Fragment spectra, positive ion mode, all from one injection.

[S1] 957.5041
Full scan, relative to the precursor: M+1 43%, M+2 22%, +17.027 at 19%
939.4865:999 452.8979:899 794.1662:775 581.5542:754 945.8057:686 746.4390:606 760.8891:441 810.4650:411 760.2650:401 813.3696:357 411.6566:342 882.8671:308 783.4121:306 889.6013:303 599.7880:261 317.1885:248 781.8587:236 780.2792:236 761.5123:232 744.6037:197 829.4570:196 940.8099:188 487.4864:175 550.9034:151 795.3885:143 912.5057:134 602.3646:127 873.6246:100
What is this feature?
Best ion formula, uncertain: C48H77O19+. Much of the strong signal is not assigned to this ion. Eluted at 53.6 min. Collision energy 35.

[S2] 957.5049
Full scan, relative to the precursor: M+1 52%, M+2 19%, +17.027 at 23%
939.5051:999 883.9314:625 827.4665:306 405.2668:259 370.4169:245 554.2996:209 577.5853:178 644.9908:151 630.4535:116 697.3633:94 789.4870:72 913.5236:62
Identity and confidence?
Best ion formula, uncertain: C48H77O19+. Eluted at 53.7 min. Collision energy 35.

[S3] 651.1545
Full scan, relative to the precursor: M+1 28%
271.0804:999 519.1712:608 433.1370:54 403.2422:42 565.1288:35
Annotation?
Ranked ion formulas (unconfirmed): C21H37N2O17P2+ (93% of fragment height). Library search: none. Eluted at 53.8 min. Collision energy 35.

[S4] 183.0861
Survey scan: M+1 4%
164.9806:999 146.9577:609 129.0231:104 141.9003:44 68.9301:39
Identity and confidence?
Best ion formula, uncertain: C6H15O6+. Much of the strong signal is not assigned to this ion. Eluted at 54.0 min. Collision energy 35.

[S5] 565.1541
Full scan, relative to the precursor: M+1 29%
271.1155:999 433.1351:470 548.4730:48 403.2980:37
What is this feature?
Ranked ion formulas (unconfirmed): C24H30NaO14+ (67% of fragment height). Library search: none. Eluted at 54.1 min. Collision energy 35.

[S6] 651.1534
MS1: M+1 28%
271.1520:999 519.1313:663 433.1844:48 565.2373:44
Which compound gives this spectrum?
The ion is C29H31O17+. A better scan would help confirm this. Eluted at 54.3 min. Collision energy 35.

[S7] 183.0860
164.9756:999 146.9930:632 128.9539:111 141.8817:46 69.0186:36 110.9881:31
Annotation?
Best ion formula, uncertain: C6H15O6+. Much of the strong signal is not assigned to this ion. Eluted at 54.4 min. Collision energy 35.

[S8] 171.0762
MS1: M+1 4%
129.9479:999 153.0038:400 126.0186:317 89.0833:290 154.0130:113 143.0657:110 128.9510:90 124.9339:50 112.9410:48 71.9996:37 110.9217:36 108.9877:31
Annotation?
Mass differences fit C2H7N to 126.0186. Small ions: 126.0186 C5H4NO3+. No confident formula. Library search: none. Eluted at 54.4 min. Collision energy 35.

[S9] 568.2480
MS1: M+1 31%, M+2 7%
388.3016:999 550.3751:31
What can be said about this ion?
Ranked ion formulas (unconfirmed): C31H39NO7P+ (57% of fragment height). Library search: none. Eluted at 54.8 min. Collision energy 35.

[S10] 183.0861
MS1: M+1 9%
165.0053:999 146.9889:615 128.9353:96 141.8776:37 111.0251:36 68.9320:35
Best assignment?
Best ion formula, uncertain: C6H15O6+. A better scan would help confirm this. Much of the strong signal is not assigned to this ion. Eluted at 55.1 min. Collision energy 35.

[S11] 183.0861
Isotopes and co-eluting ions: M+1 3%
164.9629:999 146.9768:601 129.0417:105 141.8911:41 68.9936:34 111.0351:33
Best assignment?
Best ion formula, uncertain: C6H15O6+. A better scan would help confirm this. Much of the strong signal is not assigned to this ion. Eluted at 55.4 min. Collision energy 35.

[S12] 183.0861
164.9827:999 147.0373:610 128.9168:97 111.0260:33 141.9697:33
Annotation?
Best ion formula, uncertain: C6H15O6+. Much of the strong signal is not assigned to this ion. Eluted at 55.5 min. Collision energy 35.

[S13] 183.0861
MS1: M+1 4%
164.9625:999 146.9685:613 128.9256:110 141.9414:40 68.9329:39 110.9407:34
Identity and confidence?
Best ion formula, uncertain: C6H15O6+. Much of the strong signal is not assigned to this ion. Eluted at 55.9 min. Collision energy 35.

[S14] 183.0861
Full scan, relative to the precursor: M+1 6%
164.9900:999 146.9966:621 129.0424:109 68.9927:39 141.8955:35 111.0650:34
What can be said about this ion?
Best ion formula, uncertain: C6H15O6+. A better scan would help confirm this. Much of the strong signal is not assigned to this ion. Eluted at 56.1 min. Collision energy 35.

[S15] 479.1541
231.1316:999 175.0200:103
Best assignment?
Best ion formula, uncertain: C23H27O11+. A better scan would help confirm this. Much of the strong signal is not assigned to this ion. Eluted at 56.2 min. Collision energy 35.

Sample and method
Listed for the study as a whole: Petroselinum crispum, blank sample
MS platform: LTQ-FT (Thermo Fisher Scientific)
Sample: cultivar: Paramount; organism: Petroselinum crispum; tissue: root
Project: LC-MS analysis of parsley
